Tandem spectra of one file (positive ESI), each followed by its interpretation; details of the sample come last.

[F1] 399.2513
mz 133.087 intens 53
mz 143.009 intens 70
mz 167.146 intens 61
mz 199.072 intens 486 = C6H16O5P+
mz 200.070 intens 62
mz 265.016 intens 65
mz 290.028 intens 53
mz 291.233 intens 61
mz 296.292 intens 167
mz 299.163 intens 801 = C12H28O6P+
mz 300.167 intens 134
mz 310.230 intens 104
mz 315.198 intens 60
mz 350.997 intens 95
mz 351.138 intens 57
mz 371.907 intens 60
mz 382.171 intens 56
mz 399.250 intens 999 = precursor
Best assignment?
[M+H]+ of C18H39O7P; a weak lead is Tri(butoxyethyl)phosphate, CCCCOCCOP(=O)(OCCOCCCC)OCCOCCCC or something close to it. Likely class: Organic phosphoric acids and derivatives. It comes off at 6.0 min.
Possible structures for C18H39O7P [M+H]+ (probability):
- 0.57 Tri(butoxyethyl)phosphate, CCCCOCCOP(=O)(OCCOCCCC)OCCOCCCC
- 0.09 tris[1-(2-methylpropoxy)ethyl] phosphate, CC(C)COC(C)OP(=O)(OC(C)OCC(C)C)OC(C)OCC(C)C
- 0.34 none of these

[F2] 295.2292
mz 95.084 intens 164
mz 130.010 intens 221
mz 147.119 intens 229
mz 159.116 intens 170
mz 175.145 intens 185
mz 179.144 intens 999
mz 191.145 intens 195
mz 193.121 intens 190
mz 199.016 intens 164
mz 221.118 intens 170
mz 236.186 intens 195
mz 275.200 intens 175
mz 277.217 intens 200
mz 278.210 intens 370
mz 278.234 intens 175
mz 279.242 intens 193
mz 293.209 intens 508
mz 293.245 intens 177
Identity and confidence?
Composition C18H31O3+; not identified further. This scan alone may not settle the call. It comes off at 6.0 min.

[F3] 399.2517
mz 101.094 intens 71
mz 101.106 intens 45
mz 143.016 intens 43
mz 199.073 intens 374 = C6H16O5P+
mz 299.162 intens 972 = C12H28O6P+
mz 300.165 intens 167
mz 399.252 intens 999 = precursor
Which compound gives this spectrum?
[M+H]+ of C18H39O7P; probably Tri(butoxyethyl)phosphate, CCCCOCCOP(=O)(OCCOCCCC)OCCOCCCC or a near isomer. Likely class: Organic phosphoric acids and derivatives. This scan alone may not settle the call. It comes off at 6.0 min.
Possible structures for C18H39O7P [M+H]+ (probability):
- 0.47 Tri(butoxyethyl)phosphate, CCCCOCCOP(=O)(OCCOCCCC)OCCOCCCC
- 0.07 tris[1-(2-methylpropoxy)ethyl] phosphate, CC(C)COC(C)OP(=O)(OC(C)OCC(C)C)OC(C)OCC(C)C
- 0.46 none of these

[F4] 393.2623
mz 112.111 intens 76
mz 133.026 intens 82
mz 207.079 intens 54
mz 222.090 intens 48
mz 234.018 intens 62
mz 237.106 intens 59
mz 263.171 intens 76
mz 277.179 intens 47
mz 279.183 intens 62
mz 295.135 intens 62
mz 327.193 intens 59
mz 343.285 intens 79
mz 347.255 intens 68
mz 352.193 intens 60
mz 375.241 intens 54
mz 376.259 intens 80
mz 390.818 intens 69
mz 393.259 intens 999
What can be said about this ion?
Ion formula probably C21H38NaO5+. This ion alone may not settle the call. It comes off at 6.0 min.

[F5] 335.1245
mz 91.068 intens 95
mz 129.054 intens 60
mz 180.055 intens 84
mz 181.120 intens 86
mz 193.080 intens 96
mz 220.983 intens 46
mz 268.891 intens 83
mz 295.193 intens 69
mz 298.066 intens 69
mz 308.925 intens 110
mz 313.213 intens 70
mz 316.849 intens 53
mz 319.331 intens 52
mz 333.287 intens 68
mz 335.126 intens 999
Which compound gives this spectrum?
Ion formula probably C19H20NaO4+. This ion alone may not settle the call. It comes off at 6.1 min.

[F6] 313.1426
mz 91.054 intens 999 = C7H7+
mz 117.997 intens 193
mz 149.020 intens 238
mz 150.034 intens 216
mz 205.087 intens 305 = C12H13O3+
mz 248.093 intens 127
mz 269.020 intens 120
mz 294.793 intens 153
mz 313.144 intens 64 = precursor
Which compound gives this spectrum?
[M+H]+ of C19H20O4; a weak lead is Benzyl butyl phthalate, CCCCOC(=O)c1ccccc1C(=O)OCc1ccccc1 or something close to it. This scan alone may not settle the call. It comes off at 6.1 min.
Possible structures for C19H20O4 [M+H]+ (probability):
- 0.52 Benzyl butyl phthalate, CCCCOC(=O)c1ccccc1C(=O)OCc1ccccc1
- 0.03 2-(1-phenylpentoxycarbonyl)benzoic acid, CCCCC(OC(=O)c1ccccc1C(=O)O)c1ccccc1
- 0.45 none of these

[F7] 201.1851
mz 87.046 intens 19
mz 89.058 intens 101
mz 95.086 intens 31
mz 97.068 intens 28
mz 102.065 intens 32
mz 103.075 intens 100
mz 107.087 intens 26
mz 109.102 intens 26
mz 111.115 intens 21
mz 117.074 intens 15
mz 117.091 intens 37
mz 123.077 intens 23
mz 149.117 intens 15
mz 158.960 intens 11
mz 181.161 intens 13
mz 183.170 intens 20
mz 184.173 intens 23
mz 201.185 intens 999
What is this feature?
Likely formula C12H24O2 ([M+H]+, ion C12H25O2+). It comes off at 6.2 min.

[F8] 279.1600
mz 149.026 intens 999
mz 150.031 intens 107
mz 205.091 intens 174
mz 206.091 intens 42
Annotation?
Composition C16H23O4+; not identified further. This scan alone may not settle the call. Some main peaks are unassigned, so the spectrum may be mixed. It comes off at 6.2 min.

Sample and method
Organism or sample type: Homo sapiens
Instrument: maXis
Sample: extract: methanol-water (4:1); method: C18 reverse phase, ESI positive, maXis; clinical group: healthy, caries free; dentition stage: Mixed; material: saliva
Project: Children Saliva
